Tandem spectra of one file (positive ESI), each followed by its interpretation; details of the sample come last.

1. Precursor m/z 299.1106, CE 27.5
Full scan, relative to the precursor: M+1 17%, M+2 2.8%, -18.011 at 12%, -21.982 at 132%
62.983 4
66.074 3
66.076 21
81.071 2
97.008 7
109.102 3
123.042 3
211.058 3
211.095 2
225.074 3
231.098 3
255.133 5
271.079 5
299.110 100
Fragment formulas: 271.079 C10H16NaO7+, 123.042 C5H8NaO2+, 109.102 C8H13+. Ion C12H20NaO7+, likely [M+Na]+ of C12H20O7; structure open. tR 1276 s.

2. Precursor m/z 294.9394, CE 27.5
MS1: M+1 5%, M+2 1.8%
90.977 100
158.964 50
Reads as inorganic or metal-containing ion. (p = 0.80). tR 1277 s.

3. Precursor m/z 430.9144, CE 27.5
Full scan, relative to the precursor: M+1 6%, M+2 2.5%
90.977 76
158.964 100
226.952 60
Probably not a sample metabolite as such: salt cluster ion, C6H6O12Na7+. (p = 0.84). tR 1276 s.

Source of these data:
Organism or sample type: Homo sapiens
Acquired on: Thermo Q Exactive Orbitrap
Sample metadata: time: day 0; material: Adipocyte spheroids; treatment: adipogenic differentiation cocktail; strain: TERT-hWA; extract: ACN phase; method: ACN phase; reversed phase C18; positive mode
Dataset: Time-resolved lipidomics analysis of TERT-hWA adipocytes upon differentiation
